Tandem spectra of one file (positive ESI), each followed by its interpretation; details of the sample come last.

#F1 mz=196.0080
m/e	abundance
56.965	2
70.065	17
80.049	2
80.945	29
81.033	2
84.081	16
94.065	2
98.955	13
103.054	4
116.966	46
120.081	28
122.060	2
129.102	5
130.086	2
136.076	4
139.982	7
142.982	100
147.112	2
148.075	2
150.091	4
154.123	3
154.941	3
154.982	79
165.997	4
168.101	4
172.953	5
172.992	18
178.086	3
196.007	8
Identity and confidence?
Likely metal adduct ion. It comes off at 1.2 min.

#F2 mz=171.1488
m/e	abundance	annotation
55.018	6	C3H3O+
55.054	45	C4H7+
57.034	4	C3H5O+
67.054	8	C5H7+
69.070	13	C5H9+
71.049	5	C4H7O+
72.044	95	C3H6NO+ (C6H13N lost)
72.081	31	C4H10N+ (C5H9NO lost)
79.054	11	C6H7+ (C3H12N2O lost)
80.945	10
81.070	10	C6H9+ (C3H10N2O lost)
83.049	6	C5H7O+ (C4H12N2 lost)
83.085	35	C6H11+ (C3H8N2O lost)
84.044	5	C4H6NO+ (C5H13N lost)
86.096	25	C5H12N+ (C4H7NO lost)
87.044	4
88.952	5
89.071	87	C3H9N2O+ (C6H10 lost)
93.070	10	C7H9+ (C2H10N2O lost)
95.085	4	C7H11+ (C2H8N2O lost)
97.065	12	C6H9O+ (C3H10N2 lost)
97.101	14	C7H13+ (C2H6N2O lost)
98.955	4
107.085	12	C8H11+ (CH8N2O lost)
111.044	6
111.080	7	C7H11O+ (C2H8N2 lost)
116.966	31
125.060	6
125.096	16	C8H13O+ (CH6N2 lost)
135.080	4
140.986	4
142.982	29
143.118	9	C7H15N2O+ (C2H4 lost)
153.055	4
153.091	9
171.149	100	C9H19N2O+ (precursor)
What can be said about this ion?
Likely formula C9H18N2O ([M+H]+, ion C9H19N2O+). It comes off at 1.2 min.
Candidates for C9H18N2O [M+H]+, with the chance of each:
  3-Cyclohexyl-1,1-dimethylurea, CN(C)C(=O)NC1CCCCC1 (40%)
  [(E)-hex-2-enyl] N,N-dimethylcarbamimidate, CCCC=CCOC(=N)N(C)C (6%)
  not listed (54%)

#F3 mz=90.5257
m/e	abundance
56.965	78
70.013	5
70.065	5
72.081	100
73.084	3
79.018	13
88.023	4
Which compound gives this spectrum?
No confident match or formula. It comes off at 1.2 min.

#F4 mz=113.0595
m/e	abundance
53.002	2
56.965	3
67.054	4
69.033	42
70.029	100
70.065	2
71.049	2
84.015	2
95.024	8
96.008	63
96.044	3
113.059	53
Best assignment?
Best ion formula, uncertain: C6H9O2+. Possibly formed in the source. It comes off at 1.2 min.

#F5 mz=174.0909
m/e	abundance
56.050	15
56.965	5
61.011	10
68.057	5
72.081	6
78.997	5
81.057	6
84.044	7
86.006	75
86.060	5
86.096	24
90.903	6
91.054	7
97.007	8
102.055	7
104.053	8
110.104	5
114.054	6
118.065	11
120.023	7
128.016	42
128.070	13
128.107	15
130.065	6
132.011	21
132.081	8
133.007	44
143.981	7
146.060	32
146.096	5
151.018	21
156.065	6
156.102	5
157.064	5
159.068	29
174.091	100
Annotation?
Composition C11H12NO+; not identified further. Another ion of the same compound would help confirm this. It comes off at 1.2 min.

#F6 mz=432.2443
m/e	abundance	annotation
55.055	5	C4H7+
56.050	9	C3H6N+
60.044	10	C2H6NO+
69.070	4
70.029	3
70.065	72	C4H8N+
71.068	9
72.081	73	C4H10N+
74.060	14	C3H8NO+
83.060	9	C4H7N2+
84.044	32	C4H6NO+
84.081	41	C5H10N+
86.096	100	C5H12N+
87.055	19	C3H7N2O+
88.039	9	C3H6NO2+
101.071	11	C4H9N2O+
102.055	11	C4H8NO2+
110.071	19	C5H8N3+
115.086	4
116.070	4
120.081	5	C8H10N+
128.107	3
129.102	29	C6H13N2O+
130.049	3
133.060	20	C4H9N2O3+
136.062	21	C5H6N5+
140.070	8	C7H10NO2+
146.117	13	C7H16NO2+
157.134	7
173.128	48	C8H17N2O2+
185.092	4
201.123	29	C9H17N2O3+
230.114	5	C9H16N3O4+
232.129	31	C9H18N3O4+
300.191	11	C14H26N3O4+
432.241	18	C18H34N5O7+ (precursor)
Best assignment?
Best ion formula, uncertain: C18H34N5O7+. It comes off at 1.2 min.

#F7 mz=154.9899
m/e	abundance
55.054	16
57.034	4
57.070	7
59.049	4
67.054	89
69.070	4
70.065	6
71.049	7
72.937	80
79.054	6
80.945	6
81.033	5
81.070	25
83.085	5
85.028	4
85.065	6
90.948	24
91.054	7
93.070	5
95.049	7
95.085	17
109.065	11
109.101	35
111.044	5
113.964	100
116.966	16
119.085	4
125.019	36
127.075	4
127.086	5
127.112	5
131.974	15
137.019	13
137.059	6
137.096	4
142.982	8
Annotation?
Likely iron adduct ion: FeC4H7N2O+. It comes off at 1.3 min.

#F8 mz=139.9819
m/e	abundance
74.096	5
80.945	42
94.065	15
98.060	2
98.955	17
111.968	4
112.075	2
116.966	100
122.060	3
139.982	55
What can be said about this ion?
Likely inorganic or metal-containing ion. It comes off at 1.3 min.

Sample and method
Species: Mus musculus
Mass spectrometer: Q Exactive
Sample: health: Chagas disease (infected); method: C8 reverse phase, positive ESI, Q Exactive Plus, ddMS2; material: stomach tissue; time: 12 days; stomach position: left
Data set: Mice GIMap Stomach Positive
Repository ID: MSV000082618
